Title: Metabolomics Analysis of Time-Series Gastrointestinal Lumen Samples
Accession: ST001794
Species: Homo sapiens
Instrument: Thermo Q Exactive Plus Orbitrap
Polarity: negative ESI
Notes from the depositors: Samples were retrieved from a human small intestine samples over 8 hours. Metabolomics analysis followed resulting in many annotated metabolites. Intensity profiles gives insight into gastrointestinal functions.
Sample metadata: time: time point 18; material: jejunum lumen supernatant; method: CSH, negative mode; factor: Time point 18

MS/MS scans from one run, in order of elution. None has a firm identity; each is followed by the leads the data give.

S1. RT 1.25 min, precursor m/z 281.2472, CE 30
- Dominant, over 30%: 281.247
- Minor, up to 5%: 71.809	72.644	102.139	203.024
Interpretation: Tentative composition C18H33O2-. A better scan would help confirm this.

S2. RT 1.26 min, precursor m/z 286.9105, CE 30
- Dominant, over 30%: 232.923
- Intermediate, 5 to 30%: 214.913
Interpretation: Likely inorganic or metal-containing ion. A better scan would help confirm this.

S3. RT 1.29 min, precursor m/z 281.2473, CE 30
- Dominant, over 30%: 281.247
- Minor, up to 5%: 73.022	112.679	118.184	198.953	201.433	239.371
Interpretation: Tentative composition C18H33O2-. A better scan would help confirm this.

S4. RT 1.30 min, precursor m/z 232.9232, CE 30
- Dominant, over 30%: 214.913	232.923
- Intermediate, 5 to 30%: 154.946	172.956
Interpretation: Likely inorganic or metal-containing ion.

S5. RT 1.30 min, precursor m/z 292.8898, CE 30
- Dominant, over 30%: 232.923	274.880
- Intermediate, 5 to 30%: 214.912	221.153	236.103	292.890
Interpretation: Likely inorganic or metal-containing ion. The spectrum may be mixed.

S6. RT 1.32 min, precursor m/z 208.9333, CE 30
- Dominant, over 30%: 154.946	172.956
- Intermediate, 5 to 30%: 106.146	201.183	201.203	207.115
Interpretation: Likely formula C7H5Cl3O ([M-H]-, ion C7H4Cl3O-). A better scan would help confirm this.
Peak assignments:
m/z 172.956 C7H3Cl2O- loss of HCl

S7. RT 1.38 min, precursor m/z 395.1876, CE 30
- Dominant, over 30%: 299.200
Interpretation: Ion formula C21H31O5S-; adduct and structure open. A better scan would help confirm this.
Peak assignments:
m/z 299.200 C20H27O2- loss of CH4O3S

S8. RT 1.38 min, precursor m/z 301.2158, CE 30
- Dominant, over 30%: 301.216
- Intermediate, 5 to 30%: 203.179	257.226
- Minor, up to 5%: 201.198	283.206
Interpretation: Likely formula C20H30O2 ([M-H]-, ion C20H29O2-). Likely class: Fatty Acyls.
Peak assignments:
m/z 203.179 C15H23- loss of C5H6O2
m/z 257.226 C19H29- loss of CO2
m/z 283.206 C20H27O- loss of H2O
m/z 301.216 C20H29O2- (precursor)
